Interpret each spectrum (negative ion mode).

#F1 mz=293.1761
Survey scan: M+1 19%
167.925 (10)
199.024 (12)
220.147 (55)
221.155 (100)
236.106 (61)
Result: Tentative formulas, best first: C17H25O4- (80% of fragment height). Retention time: 733 s. Energy setting: 77.

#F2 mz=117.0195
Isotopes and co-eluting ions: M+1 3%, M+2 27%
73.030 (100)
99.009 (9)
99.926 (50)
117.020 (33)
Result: Tentatively Succinic acid, O=C(O)CCC(=O)O (C4H6O4, [M-H]-). Retention time: 736 s. Energy setting: 77.
Fragment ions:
73.030 C3H5O2-
99.009 C4H3O3-
117.020 C4H5O4- precursor
Chance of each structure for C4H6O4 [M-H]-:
Succinic acid, O=C(O)CCC(=O)O, p=60%
other, p=40%

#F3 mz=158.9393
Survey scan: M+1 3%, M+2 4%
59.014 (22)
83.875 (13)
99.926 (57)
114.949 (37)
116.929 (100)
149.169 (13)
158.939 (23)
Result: Likely inorganic or metal-containing ion. Retention time: 734 s. Energy setting: 77.

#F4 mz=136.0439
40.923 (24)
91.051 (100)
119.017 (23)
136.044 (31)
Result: Best ion formula, uncertain: C4H10NO2S-. A better scan would help confirm this. Retention time: 731 s. Energy setting: 77.

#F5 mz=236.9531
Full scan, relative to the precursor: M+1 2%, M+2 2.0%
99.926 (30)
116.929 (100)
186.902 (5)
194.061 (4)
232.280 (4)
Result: Likely inorganic or metal-containing ion. Retention time: 734 s. Energy setting: 77.

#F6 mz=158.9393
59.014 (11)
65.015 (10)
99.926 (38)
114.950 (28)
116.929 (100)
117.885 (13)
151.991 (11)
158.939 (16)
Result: Likely inorganic or metal-containing ion. Retention time: 731 s. Energy setting: 77.

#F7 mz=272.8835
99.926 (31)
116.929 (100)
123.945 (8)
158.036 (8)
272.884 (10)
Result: Likely inorganic or metal-containing ion. Retention time: 735 s. Energy setting: 77.

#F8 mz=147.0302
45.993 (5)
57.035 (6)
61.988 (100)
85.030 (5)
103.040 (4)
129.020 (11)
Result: Composition C5H7O5-; not identified further. Much of the strong signal is not assigned to this ion. The spectrum may be mixed. Retention time: 736 s. Energy setting: 77.

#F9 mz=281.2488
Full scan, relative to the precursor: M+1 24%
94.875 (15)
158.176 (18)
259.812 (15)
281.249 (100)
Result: Composition C18H33O2-; not identified further. Retention time: 738 s. Energy setting: 77.

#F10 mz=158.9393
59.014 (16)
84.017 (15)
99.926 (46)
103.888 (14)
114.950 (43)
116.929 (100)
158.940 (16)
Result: Likely inorganic or metal-containing ion. Retention time: 738 s. Energy setting: 77.

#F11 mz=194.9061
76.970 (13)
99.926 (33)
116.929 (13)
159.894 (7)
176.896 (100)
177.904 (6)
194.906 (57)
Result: Likely inorganic or metal-containing ion. Retention time: 737 s. Energy setting: 77.

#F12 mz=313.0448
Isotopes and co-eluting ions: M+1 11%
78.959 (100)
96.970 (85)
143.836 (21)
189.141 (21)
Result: Likely formula C8H15N2O9P ([M-H]-, ion C8H14N2O9P-). Retention time: 737 s. Energy setting: 77.
Fragment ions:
78.959 O3P-
96.970 H2O4P-
Chance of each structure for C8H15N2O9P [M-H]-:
Phosphoribosyl-N-formylglycineamide, O=CNCC(=O)NC1OC(COP(=O)(O)O)C(O)C1O, p=38%
NC(=O)CNC(=O)C1OC(COP(=O)(O)O)C(O)C1O, p=6%
NC(=O)C(C=O)N(C1OC(CO)C(O)C1O)P(=O)(O)O, p=4%
other, p=52%

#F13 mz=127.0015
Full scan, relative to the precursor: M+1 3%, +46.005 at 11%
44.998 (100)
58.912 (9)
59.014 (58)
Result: Probably not a sample metabolite as such: salt cluster ion, C3H4O4Na-. Retention time: 734 s. Energy setting: 77.

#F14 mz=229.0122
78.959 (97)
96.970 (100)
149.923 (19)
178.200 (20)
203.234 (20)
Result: Tentatively Ribose 5-phosphate, O=P(O)(O)OCC1OC(O)C(O)C1O or a related isomer (C5H11O8P, [M-H]-). Retention time: 736 s. Energy setting: 77.
Fragment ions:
78.959 O3P-
96.970 H2O4P-
Chance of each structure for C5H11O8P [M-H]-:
Ribose 5-phosphate, O=P(O)(O)OCC1OC(O)C(O)C1O, p=41%
Ribulose 5-phosphate, O=C(CO)C(O)C(O)COP(=O)(O)O, p=17%
Ribose-5-phosphate, O=CC(O)C(O)C(O)COP(=O)(O)O, p=7%
other, p=35%

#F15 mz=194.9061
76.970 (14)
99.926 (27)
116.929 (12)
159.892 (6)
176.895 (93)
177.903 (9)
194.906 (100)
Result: Likely inorganic or metal-containing ion. Retention time: 731 s. Energy setting: 77.

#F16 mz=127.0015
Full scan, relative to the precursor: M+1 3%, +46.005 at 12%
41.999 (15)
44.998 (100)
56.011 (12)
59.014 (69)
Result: Probably not a sample metabolite as such: salt cluster ion, C3H4O4Na-. Retention time: 738 s. Energy setting: 77.

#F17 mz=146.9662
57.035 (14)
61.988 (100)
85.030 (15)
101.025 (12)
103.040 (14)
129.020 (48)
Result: Unknown. The spectrum may be mixed. Retention time: 738 s. Energy setting: 77.

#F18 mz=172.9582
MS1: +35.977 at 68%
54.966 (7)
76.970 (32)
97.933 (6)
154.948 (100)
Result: Likely inorganic or metal-containing ion. Retention time: 737 s. Energy setting: 77.

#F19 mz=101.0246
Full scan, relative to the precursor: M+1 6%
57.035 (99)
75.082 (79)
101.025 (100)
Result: Likely formula C4H6O3 ([M-H]-, ion C4H5O3-). A better scan would help confirm this. Retention time: 729 s. Energy setting: 77.
Fragment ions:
57.035 C3H5O-
101.025 C4H5O3- precursor
Chance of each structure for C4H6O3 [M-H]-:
Acetoacetic acid, CC(=O)CC(=O)O, p=14%
Succinic acid semialdehyde, O=CCCC(=O)O, p=12%
2-hydroxy-2-butenoic acid, CC=C(O)C(=O)O, p=4%
Methylmalonic acid semialdehyde, CC(C=O)C(=O)O, p=3%
other, p=67%

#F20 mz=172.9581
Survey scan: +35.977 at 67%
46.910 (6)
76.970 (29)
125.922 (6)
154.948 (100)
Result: Likely inorganic or metal-containing ion. Retention time: 733 s. Energy setting: 77.

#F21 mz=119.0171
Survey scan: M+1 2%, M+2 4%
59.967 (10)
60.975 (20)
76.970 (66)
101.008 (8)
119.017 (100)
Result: Best ion formula, uncertain: C4H7O2S-. Class: Sulfonyls. Retention time: 731 s. Energy setting: 77.
Fragment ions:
60.975 CHOS-
76.970 CHO2S-
101.008 C4H5OS-
119.017 C4H7O2S- precursor

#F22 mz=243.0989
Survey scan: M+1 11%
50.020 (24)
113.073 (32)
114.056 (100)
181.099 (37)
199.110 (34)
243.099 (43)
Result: Tentatively Prolylglutamic acid, O=C(O)CCC(NC(=O)C1CCCN1)C(=O)O or a related isomer (C10H16N2O5, [M-H]-). Class: Carboxylic acids and derivatives. Retention time: 728 s. Energy setting: 77.
Fragment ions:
113.073 C5H9N2O-
114.056 C5H8NO2-
181.099 C9H13N2O2-
199.110 C9H15N2O3-
243.099 C10H15N2O5- precursor
Chance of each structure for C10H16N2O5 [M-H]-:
Prolylglutamic acid, O=C(O)CCC(NC(=O)C1CCCN1)C(=O)O, p=53%
other, p=47%

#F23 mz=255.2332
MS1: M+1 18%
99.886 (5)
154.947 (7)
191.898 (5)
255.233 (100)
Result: Composition C16H31O2-; not identified further. Retention time: 732 s. Energy setting: 77.

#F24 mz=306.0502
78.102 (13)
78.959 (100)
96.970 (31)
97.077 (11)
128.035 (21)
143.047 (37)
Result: Tentatively 2'-deoxycytidine 5'-monophosphate, Nc1ccn(C2CC(O)C(COP(=O)(O)O)O2)c(=O)n1 or a related isomer (C9H14N3O7P, [M-H]-). The spectrum may be mixed. Retention time: 736 s. Energy setting: 77.
Fragment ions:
78.959 O3P-
96.970 H2O4P-
97.077 C5H9N2-
128.035 C5H6NO3-
143.047 C5H7N2O3-
Chance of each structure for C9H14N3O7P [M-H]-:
2'-deoxycytidine 5'-monophosphate, Nc1ccn(C2CC(O)C(COP(=O)(O)O)O2)c(=O)n1, p=36%
other, p=64%

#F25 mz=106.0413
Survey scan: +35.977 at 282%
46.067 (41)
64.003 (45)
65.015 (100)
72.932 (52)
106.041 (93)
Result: Likely formula C5H5N3 ([M-H]-, ion C5H4N3-). Retention time: 736 s. Energy setting: 77.

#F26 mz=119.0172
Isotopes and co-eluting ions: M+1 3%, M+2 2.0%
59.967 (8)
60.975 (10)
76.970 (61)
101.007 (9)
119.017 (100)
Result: Best ion formula, uncertain: C4H7O2S-. Class: Sulfonyls. Retention time: 734 s. Energy setting: 77.
Fragment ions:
60.975 CHOS-
76.970 CHO2S-
101.007 C4H5OS-
119.017 C4H7O2S- precursor

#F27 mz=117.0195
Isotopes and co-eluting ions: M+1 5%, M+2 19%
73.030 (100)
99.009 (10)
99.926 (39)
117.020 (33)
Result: Tentatively Succinic acid, O=C(O)CCC(=O)O (C4H6O4, [M-H]-). Retention time: 733 s. Energy setting: 77.
Fragment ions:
73.030 C3H5O2-
99.009 C4H3O3-
117.020 C4H5O4- precursor
Chance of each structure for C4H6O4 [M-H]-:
Succinic acid, O=C(O)CCC(=O)O, p=60%
other, p=40%

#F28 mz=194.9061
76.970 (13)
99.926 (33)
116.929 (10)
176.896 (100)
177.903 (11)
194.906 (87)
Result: Likely inorganic or metal-containing ion. Retention time: 734 s. Energy setting: 77.

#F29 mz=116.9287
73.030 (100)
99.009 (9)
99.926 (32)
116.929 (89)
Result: Not annotated. The spectrum may be mixed. Retention time: 732 s. Energy setting: 77.

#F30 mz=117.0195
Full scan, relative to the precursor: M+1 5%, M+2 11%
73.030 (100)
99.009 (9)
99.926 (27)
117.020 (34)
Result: Tentatively Succinic acid, O=C(O)CCC(=O)O (C4H6O4, [M-H]-). Retention time: 730 s. Energy setting: 77.
Fragment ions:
73.030 C3H5O2-
99.009 C4H3O3-
117.020 C4H5O4- precursor
Chance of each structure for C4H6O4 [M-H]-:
Succinic acid, O=C(O)CCC(=O)O, p=60%
other, p=40%

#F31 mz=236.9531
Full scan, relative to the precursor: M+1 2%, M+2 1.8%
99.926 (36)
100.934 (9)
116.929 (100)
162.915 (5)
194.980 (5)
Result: Likely inorganic or metal-containing ion. A better scan would help confirm this. Retention time: 738 s. Energy setting: 77.

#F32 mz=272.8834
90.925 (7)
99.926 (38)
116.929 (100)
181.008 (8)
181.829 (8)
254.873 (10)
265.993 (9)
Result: Likely inorganic or metal-containing ion. A better scan would help confirm this. Retention time: 731 s. Energy setting: 77.

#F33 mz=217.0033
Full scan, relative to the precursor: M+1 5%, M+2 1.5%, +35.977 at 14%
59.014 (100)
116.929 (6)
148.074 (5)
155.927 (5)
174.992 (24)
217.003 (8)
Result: Neutral losses: C2H2O to 174.992. Retention time: 729 s. Energy setting: 77.

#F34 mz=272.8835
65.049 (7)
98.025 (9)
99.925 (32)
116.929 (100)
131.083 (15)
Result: Likely inorganic or metal-containing ion. A better scan would help confirm this. Retention time: 739 s. Energy setting: 77.

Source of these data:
Organism: Escherichia coli
Acquired on: Thermo Orbitrap Exploris 240
Strain: clinical isolate
Material: bacterial cell pellet
Time: 2 h
Dose: 4x MIC
Study: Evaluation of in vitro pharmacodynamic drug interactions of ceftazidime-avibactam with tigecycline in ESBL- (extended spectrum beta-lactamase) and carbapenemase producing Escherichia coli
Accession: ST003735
